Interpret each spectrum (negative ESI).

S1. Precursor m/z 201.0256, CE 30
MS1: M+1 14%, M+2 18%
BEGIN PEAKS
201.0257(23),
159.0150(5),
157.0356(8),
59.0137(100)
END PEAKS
Ranked ion formulas (unconfirmed): C5H5N4O5- (score 0.19, explains 92%). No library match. Observed at 23.6 min.

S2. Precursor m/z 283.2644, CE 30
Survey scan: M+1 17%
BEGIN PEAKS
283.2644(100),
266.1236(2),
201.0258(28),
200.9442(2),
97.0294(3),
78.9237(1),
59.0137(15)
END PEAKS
Composition C18H35O2-; not identified further. Observed at 23.2 min.

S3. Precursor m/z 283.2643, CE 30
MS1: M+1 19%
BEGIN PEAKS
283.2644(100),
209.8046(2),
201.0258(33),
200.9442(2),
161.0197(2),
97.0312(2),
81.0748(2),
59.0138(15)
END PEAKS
Composition C18H35O2-; not identified further. This scan alone may not settle the call. Observed at 23.8 min.

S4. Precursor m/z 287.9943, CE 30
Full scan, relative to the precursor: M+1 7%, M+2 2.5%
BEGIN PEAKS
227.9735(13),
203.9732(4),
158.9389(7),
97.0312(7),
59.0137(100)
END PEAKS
Losses from the precursor: C2H4O2 to 227.9735. Small ions: 59.0137 C2H3O2-. No formula scored well. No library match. Observed at 23.5 min.

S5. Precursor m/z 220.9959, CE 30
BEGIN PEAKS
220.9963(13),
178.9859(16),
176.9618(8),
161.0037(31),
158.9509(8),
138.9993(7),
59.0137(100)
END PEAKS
Small ions: 59.0137 C2H3O2-. Ranked ion formulas (unconfirmed): C5H3F2N4O2S- (score 0.10, explains 59%). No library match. The spectrum may be mixed. Observed at 23.7 min.

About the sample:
Species: Mus musculus
Instrument: Thermo Q Exactive Plus Orbitrap
Sample: time: 48 hours after transfection; strain: N2A Piezo1 knockout cell line; method: negative ionization, reversed phase lipidomics; material: Neuro2A cells; chromatography: Reversed phase; Agilent InfinityLab Poroshell 120 EC-C18 (100 x 3mm,2.7um)
Data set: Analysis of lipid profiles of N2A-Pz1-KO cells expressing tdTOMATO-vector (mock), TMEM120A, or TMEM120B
